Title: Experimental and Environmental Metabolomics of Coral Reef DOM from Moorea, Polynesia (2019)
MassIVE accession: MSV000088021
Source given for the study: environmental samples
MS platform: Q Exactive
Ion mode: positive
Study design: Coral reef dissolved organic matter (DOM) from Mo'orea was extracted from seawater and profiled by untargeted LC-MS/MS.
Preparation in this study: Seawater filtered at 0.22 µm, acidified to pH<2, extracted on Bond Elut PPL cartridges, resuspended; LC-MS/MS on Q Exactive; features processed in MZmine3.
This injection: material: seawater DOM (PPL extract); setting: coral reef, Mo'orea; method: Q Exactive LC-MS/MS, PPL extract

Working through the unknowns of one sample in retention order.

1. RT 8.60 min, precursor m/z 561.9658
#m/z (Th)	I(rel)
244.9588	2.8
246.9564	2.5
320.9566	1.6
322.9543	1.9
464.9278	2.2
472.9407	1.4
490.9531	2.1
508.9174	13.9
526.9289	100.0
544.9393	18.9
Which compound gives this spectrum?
Likely inorganic or metal-containing ion.

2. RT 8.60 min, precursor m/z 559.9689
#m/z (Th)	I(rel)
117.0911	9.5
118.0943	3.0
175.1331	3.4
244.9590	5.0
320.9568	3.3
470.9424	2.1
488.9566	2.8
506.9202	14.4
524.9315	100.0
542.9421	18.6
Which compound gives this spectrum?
Likely inorganic or metal-containing ion.

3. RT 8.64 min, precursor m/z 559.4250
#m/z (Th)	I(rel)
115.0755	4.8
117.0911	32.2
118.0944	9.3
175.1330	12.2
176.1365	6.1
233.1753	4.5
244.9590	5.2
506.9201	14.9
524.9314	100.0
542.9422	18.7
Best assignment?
Ion formula C27H60NO10+; adduct and structure open. What was isolated is the M+1 isotope of that ion.

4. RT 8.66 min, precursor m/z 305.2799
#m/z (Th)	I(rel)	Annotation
81.0701	4.0
95.0855	5.4	C7H11+
129.0182	4.6
161.1326	5.3	C12H17+
196.1696	14.6
211.1693	3.7
214.1803	4.2
228.1960	100.0	C13H26NO2+
241.2276	10.3	C14H29N2O+
287.2009	3.1
Best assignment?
Ion formula probably C16H37N2O3+. This ion alone may not settle the call.

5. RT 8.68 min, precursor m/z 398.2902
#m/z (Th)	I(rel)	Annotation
95.0855	10.3	C7H11+
107.0856	5.1	C8H11+
109.1013	7.4	C8H13+
133.1012	5.7	C10H13+
154.1227	40.3	C9H16NO+
172.1333	15.2	C9H18NO2+
175.1118	5.2	C12H15O+
257.1901	70.8
299.2008	100.0	C20H27O2+
317.2112	44.0	C20H29O3+
Best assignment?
Ion formula probably C22H40NO5+.

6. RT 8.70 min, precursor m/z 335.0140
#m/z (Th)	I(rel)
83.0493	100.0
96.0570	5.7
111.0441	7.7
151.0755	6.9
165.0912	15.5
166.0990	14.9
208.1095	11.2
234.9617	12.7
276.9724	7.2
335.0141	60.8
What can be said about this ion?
Low-mass fragments fit 111.0441 C6H7O2+, 83.0493 C5H7O+. Ranked ion formulas (unconfirmed): C9H13NaO10P+ 0.26. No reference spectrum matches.

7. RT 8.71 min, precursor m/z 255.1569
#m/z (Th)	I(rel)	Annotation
93.0700	8.1	C7H9+
95.0855	7.6	C7H11+
107.0856	9.2	C8H11+
109.1013	11.4	C8H13+
135.0805	11.0	C9H11O+
139.0755	7.8	C8H11O2+
149.1328	6.5	C11H17+
163.0755	6.3
195.1380	40.3	C12H19O2+
255.1578	100.0	C12H24NaO4+ (precursor)
Best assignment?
C12H24NaO4+; most likely C12H24O4 as [M+Na]+. No structure assigned.

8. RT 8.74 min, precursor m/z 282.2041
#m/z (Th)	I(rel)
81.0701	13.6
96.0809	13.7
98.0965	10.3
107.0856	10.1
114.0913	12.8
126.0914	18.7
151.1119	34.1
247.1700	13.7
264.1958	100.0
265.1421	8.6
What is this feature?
Low-mass fragments fit 114.0913 C6H12NO+, 98.0965 C6H12N+, 81.0701 C6H9+. No confident formula. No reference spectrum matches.

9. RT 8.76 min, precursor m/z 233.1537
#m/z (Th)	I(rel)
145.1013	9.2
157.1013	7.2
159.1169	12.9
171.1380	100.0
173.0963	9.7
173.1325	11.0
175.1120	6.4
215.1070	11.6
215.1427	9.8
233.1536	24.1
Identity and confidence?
Ion formula C15H21O2+; adduct and structure open.

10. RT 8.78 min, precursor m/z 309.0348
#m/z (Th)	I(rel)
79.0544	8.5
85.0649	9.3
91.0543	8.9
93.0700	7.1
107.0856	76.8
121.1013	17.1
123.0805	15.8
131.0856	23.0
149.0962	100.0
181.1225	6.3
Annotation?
Low-mass fragments fit 107.0856 C8H11+, 93.0700 C7H9+, 91.0543 C7H7+, 85.0649 C5H9O+, 79.0544 C6H7+. Ranked ion formulas (unconfirmed): C15H14ClO3S+ 0.10. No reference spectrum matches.

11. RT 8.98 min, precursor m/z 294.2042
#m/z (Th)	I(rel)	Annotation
85.0649	16.5	C5H9O+
93.0702	8.8	C7H9+
95.0859	8.7	C7H11+
107.0856	9.6	C8H11+
151.0758	8.4	C9H11O2+
157.0500	8.9
171.1380	100.0	C10H19O2+
259.1704	32.0
277.1449	15.1
277.1811	8.1
Which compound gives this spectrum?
[M+Na]+ of C15H29NO3; a weak lead is Gly-C13:0, CCCCCCCCCCCCC(=O)NCC(=O)O or something close to it. This ion alone may not settle the call.

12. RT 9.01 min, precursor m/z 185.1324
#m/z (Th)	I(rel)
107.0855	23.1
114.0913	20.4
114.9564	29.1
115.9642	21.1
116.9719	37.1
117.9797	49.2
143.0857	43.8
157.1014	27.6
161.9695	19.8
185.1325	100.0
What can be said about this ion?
Ion formula probably C14H17+.

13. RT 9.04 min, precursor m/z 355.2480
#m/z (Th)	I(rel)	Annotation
81.0701	31.2	C6H9+
93.0700	29.4	C7H9+
95.0492	94.8	C6H7O+
95.0856	35.4	C7H11+
97.0649	100.0	C6H9O+
113.0598	30.5	C6H9O2+
121.1013	30.0	C9H13+
135.1016	37.8	C6H15O3+
155.1068	27.9	C9H15O2+
183.1381	51.7	C11H19O2+
Annotation?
C20H35O5+; most likely C20H34O5 as [M+H]+. No structure assigned.

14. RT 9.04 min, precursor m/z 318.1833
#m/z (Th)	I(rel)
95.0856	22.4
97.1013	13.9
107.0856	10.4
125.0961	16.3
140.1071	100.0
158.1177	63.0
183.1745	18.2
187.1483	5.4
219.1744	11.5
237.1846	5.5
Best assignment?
Low-mass fragments fit 158.1177 C8H16NO2+, 140.1071 C8H14NO+, 125.0961 C8H13O+, 107.0856 C8H11+, 97.1013 C7H13+, 95.0856 C7H11+. No confident formula. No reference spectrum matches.

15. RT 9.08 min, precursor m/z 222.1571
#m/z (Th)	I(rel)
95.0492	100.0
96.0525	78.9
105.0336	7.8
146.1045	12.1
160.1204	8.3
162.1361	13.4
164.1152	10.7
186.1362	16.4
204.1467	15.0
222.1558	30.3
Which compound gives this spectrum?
Ion formula C14H21O2+; adduct and structure open. What was isolated is the M+1 isotope of that ion.

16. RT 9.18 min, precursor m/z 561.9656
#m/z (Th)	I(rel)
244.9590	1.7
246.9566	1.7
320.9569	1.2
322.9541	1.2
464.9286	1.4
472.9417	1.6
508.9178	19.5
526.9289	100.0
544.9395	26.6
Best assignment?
Likely inorganic or metal-containing ion.

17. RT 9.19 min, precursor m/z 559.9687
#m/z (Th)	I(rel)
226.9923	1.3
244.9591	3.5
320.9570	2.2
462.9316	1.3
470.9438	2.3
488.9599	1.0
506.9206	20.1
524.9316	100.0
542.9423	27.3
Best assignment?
Likely inorganic or metal-containing ion.

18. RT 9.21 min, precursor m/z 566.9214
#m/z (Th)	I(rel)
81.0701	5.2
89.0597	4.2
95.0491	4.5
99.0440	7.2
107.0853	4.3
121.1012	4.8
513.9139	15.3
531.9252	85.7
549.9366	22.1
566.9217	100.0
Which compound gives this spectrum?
Low-mass fragments fit 121.1012 C9H13+, 107.0853 C8H11+, 99.0440 C5H7O2+, 95.0491 C6H7O+, 81.0701 C6H9+. No confident formula. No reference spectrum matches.

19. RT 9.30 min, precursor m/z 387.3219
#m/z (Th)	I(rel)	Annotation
97.0761	2.4
115.0867	100.0	C5H11N2O+
116.0707	8.8	C5H10NO2+
133.0970	2.7
141.0658	2.8
333.2896	3.0
351.3008	10.1	C21H39N2O2+
369.3115	11.4	C21H41N2O3+
370.2959	2.0
387.3205	6.0	C21H43N2O4+ (precursor)
What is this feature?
[M+H]+ of C21H42N2O4; a weak lead is 3-hydroxyhexadecanoyl ornithine, CCCCCCCCCCCCCC(O)CC(=O)NC(CCCN)C(=O)O or something close to it. Likely class: Carboxylic acids and derivatives.
Candidates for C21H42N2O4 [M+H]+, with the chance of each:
- 0.62 3-hydroxyhexadecanoyl ornithine, CCCCCCCCCCCCCC(O)CC(=O)NC(CCCN)C(=O)O
- 0.38 not listed

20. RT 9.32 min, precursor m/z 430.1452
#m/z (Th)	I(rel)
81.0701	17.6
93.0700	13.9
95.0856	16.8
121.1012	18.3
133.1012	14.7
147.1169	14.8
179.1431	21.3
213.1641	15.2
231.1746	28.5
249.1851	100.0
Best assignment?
Low-mass fragments fit 147.1169 C11H15+, 133.1012 C10H13+, 121.1012 C9H13+, 95.0856 C7H11+, 93.0700 C7H9+, 81.0701 C6H9+. Ranked ion formulas (unconfirmed): C20H29ClNO5S+ 0.08. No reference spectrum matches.

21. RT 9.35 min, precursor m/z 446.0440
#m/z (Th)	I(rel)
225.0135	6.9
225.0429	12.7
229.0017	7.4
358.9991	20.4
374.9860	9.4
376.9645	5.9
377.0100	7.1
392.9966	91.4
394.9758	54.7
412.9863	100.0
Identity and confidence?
Likely metal adduct ion.

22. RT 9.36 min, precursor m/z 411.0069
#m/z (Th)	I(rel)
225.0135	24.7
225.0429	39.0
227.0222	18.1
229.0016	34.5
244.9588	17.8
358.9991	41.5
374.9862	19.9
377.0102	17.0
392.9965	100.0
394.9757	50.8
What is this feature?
Losses from the precursor: H2O to 392.9965, 2 H2O to 374.9862. No confident formula. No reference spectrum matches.

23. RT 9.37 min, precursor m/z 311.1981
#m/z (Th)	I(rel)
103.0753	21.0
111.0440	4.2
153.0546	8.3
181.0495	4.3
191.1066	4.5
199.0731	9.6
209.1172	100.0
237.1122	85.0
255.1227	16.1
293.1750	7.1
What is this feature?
Low-mass fragments fit 153.0546 C8H9O3+, 103.0753 C5H11O2+. No confident formula. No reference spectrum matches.

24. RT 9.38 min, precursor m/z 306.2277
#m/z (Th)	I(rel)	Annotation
99.0441	11.9	C5H7O2+
103.0754	13.4	C5H11O2+
109.1013	18.7	C8H13+
119.0856	9.7	C9H11+
137.0962	11.2	C9H13O+
177.1275	22.0	C12H17O+
199.1329	100.0
213.1487	97.9	C12H21O3+
243.1587	8.5	C13H23O4+
274.2016	8.8	C14H28NO4+
What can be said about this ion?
Ion formula probably C15H32NO5+. This ion alone may not settle the call.

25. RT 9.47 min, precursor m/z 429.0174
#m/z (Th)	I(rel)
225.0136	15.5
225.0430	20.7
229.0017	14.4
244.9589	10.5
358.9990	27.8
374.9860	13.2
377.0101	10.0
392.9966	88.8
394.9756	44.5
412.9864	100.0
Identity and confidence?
Losses from the precursor: 2 H2O to 392.9966, 3 H2O to 374.9860. No confident formula. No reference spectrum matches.

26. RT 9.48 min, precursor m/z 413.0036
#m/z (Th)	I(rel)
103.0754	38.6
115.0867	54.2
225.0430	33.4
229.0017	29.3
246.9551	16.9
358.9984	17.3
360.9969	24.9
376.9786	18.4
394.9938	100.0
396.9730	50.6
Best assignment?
Losses from the precursor: H2O to 394.9938. Low-mass fragments fit 115.0867 C5H11N2O+, 103.0754 C5H11O2+. No confident formula. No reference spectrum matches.

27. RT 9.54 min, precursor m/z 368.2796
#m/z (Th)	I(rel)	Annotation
95.0856	35.5	C7H11+
107.0856	30.8	C8H11+
109.1012	27.7	C8H13+
144.0658	28.6
154.1227	42.9	C9H16NO+
172.1332	46.4	C9H18NO2+
277.1803	47.1
333.2442	49.0
350.2854	100.0
351.2532	35.2	C21H35O4+
Which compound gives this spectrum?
Ion formula C21H38NO4+; adduct and structure open.

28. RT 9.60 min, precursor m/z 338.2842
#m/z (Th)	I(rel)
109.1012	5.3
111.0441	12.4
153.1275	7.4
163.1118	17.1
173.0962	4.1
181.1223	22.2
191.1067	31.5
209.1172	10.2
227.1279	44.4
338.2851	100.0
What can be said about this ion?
Low-mass fragments fit 111.0441 C6H7O2+, 109.1012 C8H13+. No confident formula. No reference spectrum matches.

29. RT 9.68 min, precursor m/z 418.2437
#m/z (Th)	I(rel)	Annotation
81.0701	15.4	C6H9+
86.0364	23.7
99.0441	16.5	C5H7O2+
111.0441	18.7	C6H7O2+
127.0754	19.0	C7H11O2+
129.0546	23.0	C6H9O3+
201.1122	41.7	C10H17O4+
250.9930	16.8
269.0035	19.6
325.0298	100.0
What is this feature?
Ion formula C20H36NO8+; adduct and structure open.

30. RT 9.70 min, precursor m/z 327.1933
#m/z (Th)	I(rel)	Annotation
85.1013	7.4	C6H13+
95.0856	3.7
98.9842	12.6	H4O4P+
103.0754	100.0	C5H11O2+
113.0961	7.2	C7H13O+
121.1012	4.0	C9H13+
215.0680	26.6	C6H16O6P+
277.2163	7.4
295.2267	4.2
309.2436	3.4
What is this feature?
Ion formula probably C14H32O6P+.

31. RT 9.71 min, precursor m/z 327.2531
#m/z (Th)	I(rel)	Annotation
85.1013	6.4	C6H13+
95.0856	3.5
98.9842	15.1
103.0754	100.0	C5H11O2+
113.0961	6.6	C7H13O+
121.1013	3.9
215.0680	27.6
277.2164	7.2	C18H29O2+
295.2269	4.3	C18H31O3+
309.2437	3.0
What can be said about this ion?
C19H35O4+; most likely C19H34O4 as [M+H]+. No structure assigned. Likely class: Fatty Acyls.

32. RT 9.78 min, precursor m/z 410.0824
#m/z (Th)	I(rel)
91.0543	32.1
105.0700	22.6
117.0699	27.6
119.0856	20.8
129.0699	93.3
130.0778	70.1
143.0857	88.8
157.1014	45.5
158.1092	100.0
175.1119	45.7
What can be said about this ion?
Low-mass fragments fit 157.1014 C12H13+, 143.0857 C11H11+, 129.0699 C10H9+, 119.0856 C9H11+, 117.0699 C9H9+, 105.0700 C8H9+, 91.0543 C7H7+. Possible markers: 91.0543 (benzyl or tropylium). Ranked ion formulas (unconfirmed): C22H18Cl2N3O+ 0.47; C19H21ClNO5S+ 0.13; C12H22NNaO11P+ 0.11. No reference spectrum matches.

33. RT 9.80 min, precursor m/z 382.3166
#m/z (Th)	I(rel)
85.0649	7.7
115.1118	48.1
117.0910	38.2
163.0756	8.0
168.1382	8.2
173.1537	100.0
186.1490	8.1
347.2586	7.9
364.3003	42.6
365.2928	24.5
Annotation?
Low-mass fragments fit 173.1537 C10H21O2+, 168.1382 C10H18NO+, 117.0910 C6H13O2+, 115.1118 C7H15O+, 85.0649 C5H9O+. No confident formula. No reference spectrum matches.

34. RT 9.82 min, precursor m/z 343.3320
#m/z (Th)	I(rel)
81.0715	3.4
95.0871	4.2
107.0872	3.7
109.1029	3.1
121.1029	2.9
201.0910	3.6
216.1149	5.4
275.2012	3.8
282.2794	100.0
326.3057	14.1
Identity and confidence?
Losses from the precursor: NH3 to 326.3057. Ranked ion formulas (unconfirmed): C20H43N2O2+ 0.75. If right, neutral C20H42N2O2, [M+H]+. Assuming C20H43N2O2+: fragments: 326.3057 C20H40NO2+, 282.2794 C18H36NO+. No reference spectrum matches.
